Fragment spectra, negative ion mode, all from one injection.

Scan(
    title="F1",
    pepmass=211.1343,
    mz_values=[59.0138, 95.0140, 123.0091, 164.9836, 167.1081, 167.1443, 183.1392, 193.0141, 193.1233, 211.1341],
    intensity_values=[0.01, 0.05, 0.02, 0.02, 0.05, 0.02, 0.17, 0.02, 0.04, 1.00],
    label=["C2H3O2-", "C5H3O2-", "", "", "C10H15O2- (C2H4O lost)", "C11H19O- (CO2 lost)", "C11H19O2- (CO lost)", "", "C12H17O2- (H2O lost)", "precursor"]
)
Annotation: A weak lead: FA 12:2;O, C12H20O3, [M-H]-. Energy setting: 27.5.

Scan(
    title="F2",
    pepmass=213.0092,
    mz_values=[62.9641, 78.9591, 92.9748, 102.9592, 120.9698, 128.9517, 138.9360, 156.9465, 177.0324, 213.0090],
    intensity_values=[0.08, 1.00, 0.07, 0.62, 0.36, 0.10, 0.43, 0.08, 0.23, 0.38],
    label=["", "", "", "", "", "CH3ClO3P- (C5H8O lost)", "C2HClO3P- (C4H10O lost)", "C2H3ClO4P- (C4H8 lost)", "C6H10O4P- (HCl lost)", "precursor"]
)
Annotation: Ion formula probably C6H11ClO4P-. Energy setting: 27.5.

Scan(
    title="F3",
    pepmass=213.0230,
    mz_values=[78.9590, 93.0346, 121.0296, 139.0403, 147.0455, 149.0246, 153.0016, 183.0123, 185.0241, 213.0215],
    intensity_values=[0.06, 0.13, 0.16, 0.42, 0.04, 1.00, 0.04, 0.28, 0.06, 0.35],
    label=["", "C6H5O-", "C7H5O2- (C2H4O2S lost)", "C7H7O3- (C2H2OS lost)", "C9H7O2- (H2O2S lost)", "C8H5O3- (CH4OS lost)", "", "C8H7O3S- (CH2O lost)", "", "precursor"]
)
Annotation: Ion formula probably C9H9O4S-. Energy setting: 27.5.

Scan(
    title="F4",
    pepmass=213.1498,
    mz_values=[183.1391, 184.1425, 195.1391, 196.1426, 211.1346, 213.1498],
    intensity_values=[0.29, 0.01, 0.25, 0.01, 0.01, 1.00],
    label=["C11H19O2- (CH2O lost)", "", "C12H19O2- (H2O lost)", "", "", "precursor"]
)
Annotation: Likely formula C12H22O3 ([M-H]-, ion C12H21O3-). Energy setting: 27.5.

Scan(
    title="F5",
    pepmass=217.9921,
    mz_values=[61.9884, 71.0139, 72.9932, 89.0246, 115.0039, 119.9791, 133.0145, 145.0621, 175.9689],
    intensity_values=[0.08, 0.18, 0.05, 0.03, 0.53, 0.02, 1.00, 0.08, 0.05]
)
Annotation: Not annotated. Energy setting: 27.5.

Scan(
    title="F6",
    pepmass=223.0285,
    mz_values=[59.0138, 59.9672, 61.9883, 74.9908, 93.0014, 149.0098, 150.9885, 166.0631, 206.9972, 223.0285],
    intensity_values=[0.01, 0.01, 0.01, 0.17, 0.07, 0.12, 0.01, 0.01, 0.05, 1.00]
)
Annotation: Candidate ion formulas, none certain: C7H11O6S- (83% of fragment height). Top candidate: [M-H]- of C7H12O6S. Under C7H11O6S-: assigned ions: 206.9972 C6H7O6S-, 149.0098 C4H5O6-, 93.0014 C2H5O2S-, 74.9908 C2H3OS-, 59.0138 C2H3O2-. Energy setting: 27.5.

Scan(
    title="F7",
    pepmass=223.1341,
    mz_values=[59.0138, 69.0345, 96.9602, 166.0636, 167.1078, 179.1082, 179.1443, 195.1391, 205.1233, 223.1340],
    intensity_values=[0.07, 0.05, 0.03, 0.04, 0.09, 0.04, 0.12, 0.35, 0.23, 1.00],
    label=["C2H3O2-", "C4H5O-", "", "C9H10O3-•", "C10H15O2- (C3H4O lost)", "C11H15O2- (C2H4O lost)", "C12H19O- (CO2 lost)", "C12H19O2- (CO lost)", "C13H17O2- (H2O lost)", "precursor"]
)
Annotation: A weak lead: FA 13:3;O, C13H20O3, [M-H]-. Energy setting: 27.5.

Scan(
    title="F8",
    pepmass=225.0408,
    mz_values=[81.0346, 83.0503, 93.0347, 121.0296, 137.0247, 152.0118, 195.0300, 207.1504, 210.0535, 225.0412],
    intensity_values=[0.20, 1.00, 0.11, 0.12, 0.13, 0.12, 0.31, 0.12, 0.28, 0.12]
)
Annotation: Ion formula C10H9O6-; adduct and structure open. Energy setting: 27.5.

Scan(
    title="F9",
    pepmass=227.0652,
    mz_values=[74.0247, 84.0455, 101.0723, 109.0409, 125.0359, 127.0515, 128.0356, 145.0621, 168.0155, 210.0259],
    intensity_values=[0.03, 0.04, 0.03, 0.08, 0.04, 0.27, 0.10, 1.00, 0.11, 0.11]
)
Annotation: Low-mass fragments fit 145.0621 C5H9N2O3-, 128.0356 C5H6NO3-, 127.0515 C5H7N2O2-. Energy setting: 27.5.

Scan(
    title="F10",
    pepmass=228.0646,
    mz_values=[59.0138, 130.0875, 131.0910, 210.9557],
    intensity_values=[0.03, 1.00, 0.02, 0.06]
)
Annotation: Candidate ion formulas, none certain: C6H15NO6P- (73% of fragment height). Losses from the precursor: H3PO4 to 130.0875. Low-mass fragments fit 130.0875 C6H12NO2-. Energy setting: 27.5.

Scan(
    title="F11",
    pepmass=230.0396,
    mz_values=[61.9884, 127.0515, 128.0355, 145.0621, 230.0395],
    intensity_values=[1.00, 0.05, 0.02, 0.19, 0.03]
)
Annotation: No annotation. Energy setting: 27.5.

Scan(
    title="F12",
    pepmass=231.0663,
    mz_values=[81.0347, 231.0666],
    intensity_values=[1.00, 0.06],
    label=["C5H5O-", "precursor"]
)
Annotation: Likely formula C13H12O4 ([M-H]-, ion C13H11O4-). Energy setting: 27.5.

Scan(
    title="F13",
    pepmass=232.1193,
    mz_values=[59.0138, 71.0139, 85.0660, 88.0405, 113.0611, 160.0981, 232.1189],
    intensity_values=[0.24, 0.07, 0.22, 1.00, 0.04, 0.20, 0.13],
    label=["C2H3O2-", "C3H3O2-", "C5H9O-", "C3H6NO2-", "C6H9O2-", "C7H14NO3- (C3H4O2 lost)", "precursor"]
)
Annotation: Likely formula C10H19NO5 ([M-H]-, ion C10H18NO5-). Energy setting: 27.5.
Ranked candidates for C10H19NO5 [M-H]-: CC(C)(CCO)C(O)C(=O)NCCC(=O)O 0.24 | CC(O)C(C)(C)C(O)C(=O)NCCC(=O)O 0.05 | CCC(C)(CO)C(O)C(=O)NCCC(=O)O (in silico) 0.05 | something else 0.66

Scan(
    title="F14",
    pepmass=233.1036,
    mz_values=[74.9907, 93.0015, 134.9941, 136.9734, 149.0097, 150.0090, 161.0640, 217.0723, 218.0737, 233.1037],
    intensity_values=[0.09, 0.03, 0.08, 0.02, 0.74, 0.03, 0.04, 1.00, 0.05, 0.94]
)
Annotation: Candidate ion formulas, none certain: C11H21OS2- (73% of fragment height). Energy setting: 27.5.

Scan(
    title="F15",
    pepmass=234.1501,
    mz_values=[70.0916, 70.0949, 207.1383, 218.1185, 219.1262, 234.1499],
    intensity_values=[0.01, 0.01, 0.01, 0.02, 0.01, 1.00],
    label=["", "", "", "C13H16NO2- (CH4 lost)", "C13H17NO2-•", "precursor"]
)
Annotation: Tentatively 2,6-ditert-butyl-4-nitrosophenol, CC(C)(C)c1cc(N=O)cc(C(C)(C)C)c1O (C14H21NO2, [M-H]-). Energy setting: 27.5.
Ranked candidates for C14H21NO2 [M-H]-: 2,6-ditert-butyl-4-nitrosophenol, CC(C)(C)c1cc(N=O)cc(C(C)(C)C)c1O 0.56 | something else 0.44

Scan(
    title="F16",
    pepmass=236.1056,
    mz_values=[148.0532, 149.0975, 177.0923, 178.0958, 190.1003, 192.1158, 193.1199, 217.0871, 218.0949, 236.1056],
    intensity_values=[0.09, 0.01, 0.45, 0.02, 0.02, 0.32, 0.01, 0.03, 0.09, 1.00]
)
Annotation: Candidate ion formulas, none certain: C9H19NO4P- (89% of fragment height). Losses from the precursor: H2O to 218.0949, CO2 to 192.1158. Energy setting: 27.5.

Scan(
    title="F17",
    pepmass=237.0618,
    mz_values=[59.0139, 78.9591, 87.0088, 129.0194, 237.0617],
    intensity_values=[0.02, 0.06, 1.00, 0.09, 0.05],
    label=["", "", "C3H3O3-", "C5H5O4-", "precursor"]
)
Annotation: Tentatively O=C(O)C(=O)CC(O)C(O)C(O)C(O)CO (C8H14O8, [M-H]-). Energy setting: 27.5.
Ranked candidates for C8H14O8 [M-H]-: O=C(O)C(=O)CC(O)C(O)C(O)C(O)CO 0.52 | 3-Deoxy-manno-oct-2-ulosonic acid, O=C(O)C1(O)CC(O)C(O)C(C(O)CO)O1 0.26 | something else 0.22

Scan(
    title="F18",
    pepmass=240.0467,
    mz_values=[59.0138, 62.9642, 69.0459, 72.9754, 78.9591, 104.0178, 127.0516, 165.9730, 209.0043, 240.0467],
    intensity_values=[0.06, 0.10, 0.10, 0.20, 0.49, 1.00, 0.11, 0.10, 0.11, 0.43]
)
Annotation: Candidate ion formulas, none certain: C7H15NO4PS- (77% of fragment height). Losses from the precursor: CH5N to 209.0043. Low-mass fragments fit 127.0516 C5H7N2O2-, 69.0459 C3H5N2-, 59.0138 C2H3O2-. Energy setting: 27.5.

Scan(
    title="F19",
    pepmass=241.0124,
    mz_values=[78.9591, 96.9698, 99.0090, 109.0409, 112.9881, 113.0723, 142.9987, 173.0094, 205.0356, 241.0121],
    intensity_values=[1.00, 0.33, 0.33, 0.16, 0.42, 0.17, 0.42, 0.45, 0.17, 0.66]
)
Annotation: Candidate ion formulas, none certain: C6H10O8P- (80% of fragment height). Losses from the precursor: HCl to 205.0356, C6H10O5 to 78.9591. Low-mass fragments fit 173.0094 C6H5O6-, 109.0409 C5H5N2O-, 99.0090 C4H3O3-. Energy setting: 27.5.

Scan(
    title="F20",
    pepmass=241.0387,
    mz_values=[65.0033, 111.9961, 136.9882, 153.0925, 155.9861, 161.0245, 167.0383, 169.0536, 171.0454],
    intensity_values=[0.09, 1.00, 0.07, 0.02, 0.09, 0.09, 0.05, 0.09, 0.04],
    label=["C4HO-", "C5H3ClN-", "", "", "C6H3ClNO2- (C4H7NO lost)", "C9H5O3- (CH5ClN2 lost)", "C8H8ClN2- (C2H2O3 lost)", "C8H10ClN2- (C2O3 lost)", ""]
)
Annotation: Ion formula probably C10H10ClN2O3-. Energy setting: 27.5.

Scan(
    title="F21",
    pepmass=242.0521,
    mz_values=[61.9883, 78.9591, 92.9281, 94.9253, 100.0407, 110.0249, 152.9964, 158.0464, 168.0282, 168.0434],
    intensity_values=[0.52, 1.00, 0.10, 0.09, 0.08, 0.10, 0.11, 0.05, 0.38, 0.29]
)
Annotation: Losses from the precursor: C6H12O6 to 61.9883. Energy setting: 27.5.

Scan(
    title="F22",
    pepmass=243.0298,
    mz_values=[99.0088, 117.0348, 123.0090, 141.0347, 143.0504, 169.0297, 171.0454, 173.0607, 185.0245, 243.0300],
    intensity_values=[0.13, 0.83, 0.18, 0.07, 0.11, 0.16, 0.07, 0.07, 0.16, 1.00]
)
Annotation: Ion formula C13H7O5-; adduct and structure open. Energy setting: 27.5.

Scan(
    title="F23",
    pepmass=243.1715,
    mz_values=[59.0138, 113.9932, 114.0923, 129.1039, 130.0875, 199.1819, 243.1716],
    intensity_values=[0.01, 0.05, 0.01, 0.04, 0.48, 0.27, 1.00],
    label=["", "", "", "C6H13N2O-", "C6H12NO2-", "C11H23N2O- (CO2 lost)", "precursor"]
)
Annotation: Likely formula C12H24N2O3 ([M-H]-, ion C12H23N2O3-). Energy setting: 27.5.
Ranked candidates for C12H24N2O3 [M-H]-: Leucylleucine, CC(C)CC(N)C(=O)NC(CC(C)C)C(=O)O 0.30 | H-Leu-Ile-OH, CCC(C)C(NC(=O)C(N)CC(C)C)C(=O)O 0.13 | H-Ile-Leu-OH, CCC(C)C(N)C(=O)NC(CC(C)C)C(=O)O 0.05 | Isoleucylisoleucine, CCC(C)C(N)C(=O)NC(C(=O)O)C(C)CC 0.04 | something else 0.48

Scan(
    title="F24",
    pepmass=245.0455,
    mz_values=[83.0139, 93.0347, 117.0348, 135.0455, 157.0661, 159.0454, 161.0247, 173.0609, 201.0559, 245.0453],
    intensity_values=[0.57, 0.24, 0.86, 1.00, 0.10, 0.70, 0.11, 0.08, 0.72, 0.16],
    label=["C4H3O2-", "C6H5O-", "C8H5O-", "", "C11H9O- (C2O4 lost)", "C10H7O2- (C3H2O3 lost)", "C9H5O3- (C4H4O2 lost)", "C11H9O2- (C2O3 lost)", "C12H9O3- (CO2 lost)", "precursor"]
)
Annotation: Likely formula C13H10O5 ([M-H]-, ion C13H9O5-). Energy setting: 27.5.

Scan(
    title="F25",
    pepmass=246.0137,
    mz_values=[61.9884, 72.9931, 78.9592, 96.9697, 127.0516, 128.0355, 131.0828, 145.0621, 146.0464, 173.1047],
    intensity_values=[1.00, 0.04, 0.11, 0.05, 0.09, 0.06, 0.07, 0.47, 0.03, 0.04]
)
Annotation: No annotation. Energy setting: 27.5.

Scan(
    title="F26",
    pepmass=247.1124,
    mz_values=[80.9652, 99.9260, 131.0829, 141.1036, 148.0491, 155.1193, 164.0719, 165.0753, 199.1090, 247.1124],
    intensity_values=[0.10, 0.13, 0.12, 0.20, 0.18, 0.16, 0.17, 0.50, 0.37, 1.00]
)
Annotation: Losses from the precursor: CH4S to 199.1090. Low-mass fragments fit 155.1193 C8H15N2O-, 141.1036 C7H13N2O-, 131.0829 C5H11N2O2-. Energy setting: 27.5.

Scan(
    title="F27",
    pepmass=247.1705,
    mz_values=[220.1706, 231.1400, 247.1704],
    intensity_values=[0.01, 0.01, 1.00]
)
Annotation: Likely formula C16H24O2 ([M-H]-, ion C16H23O2-). Energy setting: 27.5.

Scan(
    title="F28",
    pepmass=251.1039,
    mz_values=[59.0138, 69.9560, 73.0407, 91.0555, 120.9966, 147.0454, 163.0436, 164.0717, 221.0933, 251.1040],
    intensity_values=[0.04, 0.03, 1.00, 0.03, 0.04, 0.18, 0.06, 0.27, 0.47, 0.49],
    label=["", "", "C2H5N2O-", "", "", "C9H7O2-", "", "C9H10NO2- (C3H5NO2 lost)", "C11H13N2O3- (CH2O lost)", "precursor"]
)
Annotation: Likely Ser-phe, NC(CO)C(=O)NC(Cc1ccccc1)C(=O)O or a close isomer (C12H16N2O4, [M-H]-). Likely class: Carboxylic acids and derivatives. Energy setting: 27.5.
Ranked candidates for C12H16N2O4 [M-H]-: Ser-phe, NC(CO)C(=O)NC(Cc1ccccc1)C(=O)O 0.88 | something else 0.12

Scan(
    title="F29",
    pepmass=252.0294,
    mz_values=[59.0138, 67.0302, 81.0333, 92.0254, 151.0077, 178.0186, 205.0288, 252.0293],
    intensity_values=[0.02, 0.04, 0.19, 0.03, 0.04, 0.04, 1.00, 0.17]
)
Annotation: Ion formula probably C9H7ClN5O2-. Energy setting: 27.5.

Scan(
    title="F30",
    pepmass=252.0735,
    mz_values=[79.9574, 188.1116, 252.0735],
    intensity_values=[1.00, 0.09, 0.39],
    label=["", "C9H18NOS- (O2S lost)", "precursor"]
)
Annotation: Ion formula probably C9H18NO3S2-. Energy setting: 27.5.
Ranked candidates for C9H19NO3S2 [M-H]-: 3-(2-sulfosulfanylethylamino)propylcyclobutane, O=S(=O)(O)SCCNCCCC1CCC1 0.28 | something else 0.72

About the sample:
Species named by the depositors: Scutellaria barbata
MS platform: Q Exactive
Dataset: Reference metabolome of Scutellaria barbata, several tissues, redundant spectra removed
